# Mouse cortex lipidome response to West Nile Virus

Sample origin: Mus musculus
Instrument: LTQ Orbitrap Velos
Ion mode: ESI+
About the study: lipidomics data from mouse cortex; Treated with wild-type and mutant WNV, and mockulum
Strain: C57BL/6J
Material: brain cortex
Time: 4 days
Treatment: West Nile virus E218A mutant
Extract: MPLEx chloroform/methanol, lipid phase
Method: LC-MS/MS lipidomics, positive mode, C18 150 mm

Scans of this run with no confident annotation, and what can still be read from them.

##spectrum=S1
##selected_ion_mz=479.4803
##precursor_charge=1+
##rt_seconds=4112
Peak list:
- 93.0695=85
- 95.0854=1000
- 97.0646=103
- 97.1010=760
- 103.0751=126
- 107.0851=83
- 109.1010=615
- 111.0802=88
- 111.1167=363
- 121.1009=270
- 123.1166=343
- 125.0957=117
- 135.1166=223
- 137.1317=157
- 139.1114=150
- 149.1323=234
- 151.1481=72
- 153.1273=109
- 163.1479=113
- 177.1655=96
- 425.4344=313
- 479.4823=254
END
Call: Tentative composition C32H63O2+.
Peaks:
  479.4823: C32H63O2+ (precursor)
  425.4344: C28H57O2+ loss of C4H6
  163.1479: C12H19+
  153.1273: C10H17O+
  151.1481: C11H19+
  149.1323: C11H17+
  139.1114: C9H15O+
  137.1317: C10H17+
  135.1166: C10H15+
  125.0957: C8H13O+
  123.1166: C9H15+
  121.1009: C9H13+
  111.1167: C8H15+
  111.0802: C7H11O+
  109.1010: C8H13+
  107.0851: C8H11+
  103.0751: C5H11O2+
  97.1010: C7H13+
  97.0646: C6H9O+
  95.0854: C7H11+
  93.0695: C7H9+

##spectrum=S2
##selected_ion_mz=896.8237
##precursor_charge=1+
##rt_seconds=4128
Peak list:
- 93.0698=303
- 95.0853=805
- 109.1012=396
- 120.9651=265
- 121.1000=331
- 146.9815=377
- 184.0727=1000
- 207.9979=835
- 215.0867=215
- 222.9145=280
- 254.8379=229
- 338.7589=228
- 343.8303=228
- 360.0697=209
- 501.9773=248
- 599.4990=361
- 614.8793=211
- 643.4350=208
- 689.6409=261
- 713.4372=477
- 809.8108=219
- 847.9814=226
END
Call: Small ions: 109.1012 C8H13+, 95.0853 C7H11+, 93.0698 C7H9+. No confident formula. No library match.

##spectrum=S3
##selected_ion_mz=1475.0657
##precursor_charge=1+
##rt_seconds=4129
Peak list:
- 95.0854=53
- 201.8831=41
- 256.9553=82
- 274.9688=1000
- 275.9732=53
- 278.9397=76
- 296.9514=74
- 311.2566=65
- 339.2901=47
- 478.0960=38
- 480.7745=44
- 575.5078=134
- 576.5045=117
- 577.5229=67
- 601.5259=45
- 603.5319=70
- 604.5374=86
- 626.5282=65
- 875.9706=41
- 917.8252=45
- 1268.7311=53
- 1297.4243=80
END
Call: Tentative composition C81H154NO17P2+. A better scan would help confirm this.
Peaks:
  339.2901: C21H39O3+
  311.2566: C19H35O3+
  95.0854: C7H11+

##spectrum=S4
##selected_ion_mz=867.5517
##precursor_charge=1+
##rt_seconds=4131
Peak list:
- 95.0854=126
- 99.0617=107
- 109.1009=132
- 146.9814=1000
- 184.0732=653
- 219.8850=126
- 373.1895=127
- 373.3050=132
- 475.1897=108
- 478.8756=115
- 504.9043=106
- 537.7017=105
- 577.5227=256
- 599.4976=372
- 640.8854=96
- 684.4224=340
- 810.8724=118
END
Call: Small ions: 109.1009 C8H13+, 95.0854 C7H11+. No confident formula. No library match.

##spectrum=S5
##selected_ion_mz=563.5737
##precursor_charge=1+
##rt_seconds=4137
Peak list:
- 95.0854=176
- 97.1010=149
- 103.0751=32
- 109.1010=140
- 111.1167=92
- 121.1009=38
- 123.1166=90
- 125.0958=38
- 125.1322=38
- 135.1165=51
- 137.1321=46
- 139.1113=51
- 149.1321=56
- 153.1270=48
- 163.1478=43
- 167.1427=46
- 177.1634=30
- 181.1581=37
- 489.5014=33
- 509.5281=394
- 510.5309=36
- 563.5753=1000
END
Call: Tentative composition C38H75O2+. Another ion of the same compound would help confirm this.
Peaks:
  563.5753: C38H75O2+ (precursor)
  509.5281: C34H69O2+ loss of C4H6
  489.5014: C34H65O+ loss of C4H10O
  181.1581: C12H21O+
  177.1634: C13H21+
  167.1427: C11H19O+
  163.1478: C12H19+
  153.1270: C10H17O+
  149.1321: C11H17+
  139.1113: C9H15O+
  137.1321: C10H17+
  135.1165: C10H15+
  125.1322: C9H17+
  125.0958: C8H13O+
  123.1166: C9H15+
  121.1009: C9H13+
  111.1167: C8H15+
  109.1010: C8H13+
  103.0751: C5H11O2+
  97.1010: C7H13+
  95.0854: C7H11+

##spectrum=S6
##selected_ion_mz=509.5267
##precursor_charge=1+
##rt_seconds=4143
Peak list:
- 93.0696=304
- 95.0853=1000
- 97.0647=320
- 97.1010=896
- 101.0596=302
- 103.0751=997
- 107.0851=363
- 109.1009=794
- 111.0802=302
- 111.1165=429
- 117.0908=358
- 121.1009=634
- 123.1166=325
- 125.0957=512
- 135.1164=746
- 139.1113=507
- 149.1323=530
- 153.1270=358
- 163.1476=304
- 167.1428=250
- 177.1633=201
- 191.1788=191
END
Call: [M+H]+ of C34H68O2; a weak lead is Methyl Tritriacontanoate, CCCCCCCCCCCCCCCCCCCCCCCCCCCCCCCCC(=O)OC or something close to it. Likely class: Fatty Acyls.
Peaks:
  191.1788: C14H23+
  177.1633: C13H21+
  167.1428: C11H19O+
  163.1476: C12H19+
  153.1270: C10H17O+
  149.1323: C11H17+
  139.1113: C9H15O+
  135.1164: C10H15+
  125.0957: C8H13O+
  123.1166: C9H15+
  121.1009: C9H13+
  117.0908: C6H13O2+
  111.1165: C8H15+
  111.0802: C7H11O+
  109.1009: C8H13+
  107.0851: C8H11+
  103.0751: C5H11O2+
  101.0596: C5H9O2+
  97.1010: C7H13+
  97.0647: C6H9O+
  95.0853: C7H11+
  93.0696: C7H9+
Ranked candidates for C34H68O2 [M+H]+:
  Methyl Tritriacontanoate, CCCCCCCCCCCCCCCCCCCCCCCCCCCCCCCCC(=O)OC 0.14
  decyl tetracosanoate, CCCCCCCCCCCCCCCCCCCCCCCC(=O)OCCCCCCCCCC 0.08
  octyl hexacosanoate, CCCCCCCCCCCCCCCCCCCCCCCCCC(=O)OCCCCCCCC 0.06
  something else 0.72

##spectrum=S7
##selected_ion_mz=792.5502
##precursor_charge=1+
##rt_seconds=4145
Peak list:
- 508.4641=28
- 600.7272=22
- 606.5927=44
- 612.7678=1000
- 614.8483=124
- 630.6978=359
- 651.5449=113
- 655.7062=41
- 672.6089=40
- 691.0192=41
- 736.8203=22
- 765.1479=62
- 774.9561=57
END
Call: Tentative composition C45H79NO8P+.

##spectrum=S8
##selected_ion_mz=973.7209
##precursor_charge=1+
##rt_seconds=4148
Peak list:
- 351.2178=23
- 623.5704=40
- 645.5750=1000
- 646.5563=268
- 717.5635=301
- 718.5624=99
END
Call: Tentative composition C63H98NaO6+. A better scan would help confirm this.

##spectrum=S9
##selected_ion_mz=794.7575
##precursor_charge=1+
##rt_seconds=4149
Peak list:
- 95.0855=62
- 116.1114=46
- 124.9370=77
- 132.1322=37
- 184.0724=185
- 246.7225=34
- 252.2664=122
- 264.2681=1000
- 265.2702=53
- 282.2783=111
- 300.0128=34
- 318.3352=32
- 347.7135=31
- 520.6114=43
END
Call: Tentative composition C50H100NO5+. A better scan would help confirm this.
Peaks:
  282.2783: C18H36NO+
  264.2681: C18H34N+
  184.0724: C9H12O4+•
  95.0855: C7H11+

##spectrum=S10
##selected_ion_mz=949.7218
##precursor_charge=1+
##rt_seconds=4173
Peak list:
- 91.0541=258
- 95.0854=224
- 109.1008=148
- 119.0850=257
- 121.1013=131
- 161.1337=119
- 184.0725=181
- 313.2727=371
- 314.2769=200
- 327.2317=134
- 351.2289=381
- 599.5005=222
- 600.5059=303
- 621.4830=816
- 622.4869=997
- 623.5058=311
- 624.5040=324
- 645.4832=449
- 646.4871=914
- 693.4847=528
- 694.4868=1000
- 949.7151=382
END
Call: Composition C61H98NaO6+; not identified further. Likely class: Glycerolipids.
Peaks:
  949.7151: C61H98NaO6+ (precursor)
  693.4847: C45H66NaO4+
  645.4832: C41H66NaO4+
  621.4830: C39H66NaO4+
  351.2289: C22H32NaO2+
  327.2317: C22H31O2+
  313.2727: C19H37O3+
  184.0725: C9H12O4+•
  121.1013: C9H13+
  119.0850: C9H11+
  109.1008: C8H13+
  95.0854: C7H11+
  91.0541: C7H7+

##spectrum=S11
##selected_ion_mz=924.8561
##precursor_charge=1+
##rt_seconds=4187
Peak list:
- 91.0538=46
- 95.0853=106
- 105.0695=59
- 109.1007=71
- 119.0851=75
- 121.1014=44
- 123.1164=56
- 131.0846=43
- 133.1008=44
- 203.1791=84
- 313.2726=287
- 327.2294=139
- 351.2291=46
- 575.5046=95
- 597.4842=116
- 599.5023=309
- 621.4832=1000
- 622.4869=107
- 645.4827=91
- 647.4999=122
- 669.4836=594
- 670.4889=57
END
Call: Small ions: 123.1164 C9H15+, 119.0851 C9H11+, 109.1007 C8H13+, 105.0695 C8H9+, 95.0853 C7H11+. No confident formula. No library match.

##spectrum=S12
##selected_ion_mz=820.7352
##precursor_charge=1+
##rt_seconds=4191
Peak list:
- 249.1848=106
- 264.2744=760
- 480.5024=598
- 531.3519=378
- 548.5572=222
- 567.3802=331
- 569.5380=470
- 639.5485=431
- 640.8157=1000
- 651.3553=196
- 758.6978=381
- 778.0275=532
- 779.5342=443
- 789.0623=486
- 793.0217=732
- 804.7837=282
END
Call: Tentative composition C51H98NO6+.

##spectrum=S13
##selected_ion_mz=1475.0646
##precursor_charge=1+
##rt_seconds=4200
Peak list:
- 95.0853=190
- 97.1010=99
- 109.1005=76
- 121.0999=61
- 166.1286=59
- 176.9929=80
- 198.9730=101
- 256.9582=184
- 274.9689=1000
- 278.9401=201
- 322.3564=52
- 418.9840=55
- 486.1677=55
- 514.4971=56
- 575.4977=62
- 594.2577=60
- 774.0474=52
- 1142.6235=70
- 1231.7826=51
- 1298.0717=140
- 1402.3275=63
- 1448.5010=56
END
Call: Tentative composition C81H154NO17P2+.
Peaks:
  514.4971: C35H64NO+
  109.1005: C8H13+
  97.1010: C7H13+
  95.0853: C7H11+

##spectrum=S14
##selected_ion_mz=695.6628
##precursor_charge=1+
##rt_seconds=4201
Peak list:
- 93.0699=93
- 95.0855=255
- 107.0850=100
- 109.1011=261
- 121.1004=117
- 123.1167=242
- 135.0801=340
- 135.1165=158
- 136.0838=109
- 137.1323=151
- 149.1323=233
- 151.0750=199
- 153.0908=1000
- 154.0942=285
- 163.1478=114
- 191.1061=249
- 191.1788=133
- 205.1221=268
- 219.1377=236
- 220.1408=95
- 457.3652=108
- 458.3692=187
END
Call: Formula candidates: C43H87N2O4+ 0.56. Assuming C43H87N2O4+: peaks explained: 219.1377 C14H19O2+, 205.1221 C13H17O2+, 191.1788 C14H23+, 191.1061 C12H15O2+, 163.1478 C12H19+, 153.0908 C9H13O2+, 151.0750 C9H11O2+, 149.1323 C11H17+, 137.1323 C10H17+, 135.1165 C10H15+, 135.0801 C9H11O+, 123.1167 C9H15+, 121.1004 C9H13+, 109.1011 C8H13+, 107.0850 C8H11+, 95.0855 C7H11+, 93.0699 C7H9+. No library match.

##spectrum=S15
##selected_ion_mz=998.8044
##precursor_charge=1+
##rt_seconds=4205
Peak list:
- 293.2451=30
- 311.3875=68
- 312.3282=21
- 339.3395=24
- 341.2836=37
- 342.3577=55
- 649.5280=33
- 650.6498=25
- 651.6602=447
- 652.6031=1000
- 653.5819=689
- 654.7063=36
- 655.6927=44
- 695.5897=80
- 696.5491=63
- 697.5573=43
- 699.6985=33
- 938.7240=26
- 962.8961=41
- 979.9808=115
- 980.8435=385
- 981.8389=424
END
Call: Tentative composition C65H106NO6+. What was isolated is the M+2 isotope of that ion.

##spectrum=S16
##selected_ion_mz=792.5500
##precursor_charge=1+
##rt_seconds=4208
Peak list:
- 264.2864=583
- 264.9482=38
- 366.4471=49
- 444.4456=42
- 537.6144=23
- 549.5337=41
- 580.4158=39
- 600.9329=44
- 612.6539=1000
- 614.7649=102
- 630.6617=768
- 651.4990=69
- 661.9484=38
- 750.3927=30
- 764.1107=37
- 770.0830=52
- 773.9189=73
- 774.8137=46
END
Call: Composition C45H79NO8P+; not identified further. A better scan would help confirm this.

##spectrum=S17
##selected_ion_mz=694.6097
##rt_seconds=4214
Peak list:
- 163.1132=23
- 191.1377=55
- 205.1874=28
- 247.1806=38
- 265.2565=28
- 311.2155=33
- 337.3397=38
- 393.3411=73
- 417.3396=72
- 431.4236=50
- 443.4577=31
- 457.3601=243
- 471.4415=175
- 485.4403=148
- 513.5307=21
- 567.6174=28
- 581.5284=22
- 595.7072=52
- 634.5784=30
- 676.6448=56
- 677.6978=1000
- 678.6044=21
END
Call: Composition C46H80NO3+; not identified further. A better scan would help confirm this. Some main peaks are unassigned, so the spectrum may be mixed.

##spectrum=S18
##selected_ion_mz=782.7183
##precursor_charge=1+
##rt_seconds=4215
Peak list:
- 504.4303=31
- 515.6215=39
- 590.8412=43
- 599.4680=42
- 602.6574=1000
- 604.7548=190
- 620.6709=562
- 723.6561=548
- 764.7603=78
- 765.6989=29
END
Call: Tentative composition C48H96NO6+.
Peaks:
  620.6709: C42H86NO+
  602.6574: C42H84N+

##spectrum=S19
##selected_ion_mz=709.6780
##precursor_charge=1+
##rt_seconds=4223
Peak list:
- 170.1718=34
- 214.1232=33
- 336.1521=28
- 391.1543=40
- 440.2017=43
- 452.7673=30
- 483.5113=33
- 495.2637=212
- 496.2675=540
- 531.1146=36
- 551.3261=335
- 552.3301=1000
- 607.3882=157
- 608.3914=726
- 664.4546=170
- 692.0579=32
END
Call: Tentative composition C44H89N2O4+. Another ion of the same compound would help confirm this. Some main peaks are unassigned, so the spectrum may be mixed.

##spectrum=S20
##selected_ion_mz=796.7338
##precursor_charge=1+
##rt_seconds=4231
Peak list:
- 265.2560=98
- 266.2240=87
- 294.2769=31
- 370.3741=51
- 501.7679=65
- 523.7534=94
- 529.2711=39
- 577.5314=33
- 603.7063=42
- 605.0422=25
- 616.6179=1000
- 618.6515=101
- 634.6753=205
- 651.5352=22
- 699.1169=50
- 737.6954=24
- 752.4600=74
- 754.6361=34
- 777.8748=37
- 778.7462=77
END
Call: Composition C49H98NO6+; not identified further. A better scan would help confirm this.

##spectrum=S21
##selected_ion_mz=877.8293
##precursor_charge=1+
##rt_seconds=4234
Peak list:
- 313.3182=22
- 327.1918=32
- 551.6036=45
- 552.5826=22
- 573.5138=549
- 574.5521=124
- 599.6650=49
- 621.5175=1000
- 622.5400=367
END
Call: Tentative composition C55H109N2O5+. Another ion of the same compound would help confirm this.

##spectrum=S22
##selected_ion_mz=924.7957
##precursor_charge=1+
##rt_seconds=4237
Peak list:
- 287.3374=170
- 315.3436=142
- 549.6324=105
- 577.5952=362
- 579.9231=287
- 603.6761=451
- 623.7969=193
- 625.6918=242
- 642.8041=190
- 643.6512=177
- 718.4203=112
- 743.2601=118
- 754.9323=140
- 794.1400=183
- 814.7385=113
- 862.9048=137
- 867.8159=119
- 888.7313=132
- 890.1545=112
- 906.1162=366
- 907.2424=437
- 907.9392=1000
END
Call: Tentative composition C59H106NO6+.
